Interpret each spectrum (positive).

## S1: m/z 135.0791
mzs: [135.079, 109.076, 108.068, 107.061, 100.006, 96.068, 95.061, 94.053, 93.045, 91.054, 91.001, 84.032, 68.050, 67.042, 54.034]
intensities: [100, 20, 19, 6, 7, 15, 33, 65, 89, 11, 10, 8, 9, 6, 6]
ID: Precursor loses HCN to 108.068. Small ions: 107.061 C6H7N2+, 95.061 C5H7N2+, 93.045 C5H5N2+, 91.054 C7H7+, 68.050 C4H6N+. No formula scored well. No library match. tR 453 s.

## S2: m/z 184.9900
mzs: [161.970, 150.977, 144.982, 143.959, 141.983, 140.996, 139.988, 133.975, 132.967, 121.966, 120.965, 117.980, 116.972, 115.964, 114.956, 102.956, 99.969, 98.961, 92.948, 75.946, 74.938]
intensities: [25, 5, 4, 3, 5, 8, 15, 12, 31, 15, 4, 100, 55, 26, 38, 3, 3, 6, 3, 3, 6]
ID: Likely inorganic or metal-containing ion. (p = 0.80). tR 453 s.

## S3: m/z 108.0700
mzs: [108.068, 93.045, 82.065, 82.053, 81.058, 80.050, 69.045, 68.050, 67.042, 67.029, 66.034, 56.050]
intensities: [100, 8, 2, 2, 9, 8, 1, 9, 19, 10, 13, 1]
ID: Small ions: 93.045 C5H5N2+, 80.050 C5H6N+, 68.050 C4H6N+, 67.029 C3H3N2+, 66.034 C4H4N+. No formula scored well. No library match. tR 454 s.

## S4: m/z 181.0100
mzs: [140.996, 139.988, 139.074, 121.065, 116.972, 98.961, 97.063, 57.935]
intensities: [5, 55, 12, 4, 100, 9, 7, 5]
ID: Likely inorganic or metal-containing ion. This scan alone may not settle the call. (p = 0.78). tR 455 s.

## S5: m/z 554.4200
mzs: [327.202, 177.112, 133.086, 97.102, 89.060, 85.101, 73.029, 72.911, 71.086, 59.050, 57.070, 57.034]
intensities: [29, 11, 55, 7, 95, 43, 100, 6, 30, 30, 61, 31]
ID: Small ions: 97.102 C7H13+, 89.060 C4H9O2+, 85.101 C6H13+, 73.029 C3H5O2+, 71.086 C5H11+, 59.050 C3H7O+, 57.070 C4H9+, 57.034 C3H5O+. Commonly read as 89.060 (polyethylene glycol unit), though other structures fit. No formula scored well. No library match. tR 456 s.

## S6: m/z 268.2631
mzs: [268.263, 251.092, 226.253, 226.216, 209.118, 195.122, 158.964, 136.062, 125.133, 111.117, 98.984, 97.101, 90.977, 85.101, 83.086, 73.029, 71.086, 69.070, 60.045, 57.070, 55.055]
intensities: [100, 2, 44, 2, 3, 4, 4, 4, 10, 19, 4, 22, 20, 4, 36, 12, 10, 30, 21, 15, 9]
assignment: ["C17H34NO+ precursor", null, "C15H32N+ (loss of C2H2O)", "C14H28NO+ (loss of C3H6)", null, null, null, null, "C9H17+ (loss of C8H17NO)", "C8H15+ (loss of C9H19NO)", null, "C7H13+ (loss of C10H21NO)", null, "C6H13+ (loss of C11H21NO)", "C6H11+ (loss of C11H23NO)", null, "C5H11+ (loss of C12H23NO)", "C5H9+ (loss of C12H25NO)", "C2H6NO+", "C4H9+", "C4H7+"]
ID: Ion formula probably C17H34NO+. (p = 0.88). tR 459 s.

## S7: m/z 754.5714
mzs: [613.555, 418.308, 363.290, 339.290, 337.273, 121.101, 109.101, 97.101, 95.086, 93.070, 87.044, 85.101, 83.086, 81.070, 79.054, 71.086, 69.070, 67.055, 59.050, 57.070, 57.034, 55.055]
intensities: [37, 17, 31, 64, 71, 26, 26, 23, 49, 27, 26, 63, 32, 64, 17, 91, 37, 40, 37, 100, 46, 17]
assignment: ["C41H73O3+ (loss of C2H8NO4P)", "C22H45NO4P+", "C23H39O3+", "C21H39O3+", "C21H37O3+", null, "C8H13+", "C7H13+", "C7H11+", "C7H9+", "C4H7O2+", "C6H13+", "C6H11+", "C6H9+", "C6H7+", "C5H11+", "C5H9+", "C5H7+", "C3H7O+", "C4H9+", "C3H5O+", "C4H7+"]
ID: Ion C43H81NO7P+, likely [M+H]+ of C43H80NO7P; structure open. This scan alone may not settle the call. (p = 0.72). tR 459 s.

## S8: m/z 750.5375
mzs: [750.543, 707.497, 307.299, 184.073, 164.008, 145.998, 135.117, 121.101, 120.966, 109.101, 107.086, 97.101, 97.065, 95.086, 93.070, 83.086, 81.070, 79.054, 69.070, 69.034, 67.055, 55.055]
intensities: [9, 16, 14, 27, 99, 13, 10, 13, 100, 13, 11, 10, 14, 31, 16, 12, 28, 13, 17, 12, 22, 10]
assignment: ["C41H78NNaO7P+ precursor", "C39H73NaO7P+ (loss of C2H5N)", null, null, "C2H8NNaO4P+", "C2H6NNaO3P+", "C10H15+", null, null, "C8H13+", "C8H11+", "C7H13+", "C6H9O+", "C7H11+", "C7H9+", "C6H11+", "C6H9+", "C6H7+", "C5H9+", "C4H5O+", "C5H7+", "C4H7+"]
ID: Composition C41H78NNaO7P+; not identified further. (p = 0.92). tR 460 s.

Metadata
Source: Homo sapiens
Acquired on: Q Exactive
Study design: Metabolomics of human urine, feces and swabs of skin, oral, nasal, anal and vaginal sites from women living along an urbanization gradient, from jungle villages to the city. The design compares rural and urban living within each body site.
Run details: method: C18 positive ESI, Q Exactive; material: nasal cavity; extract: ethanol-water (9:1); clinical group: healthy
Project: Amerindians UrbanizationGradient
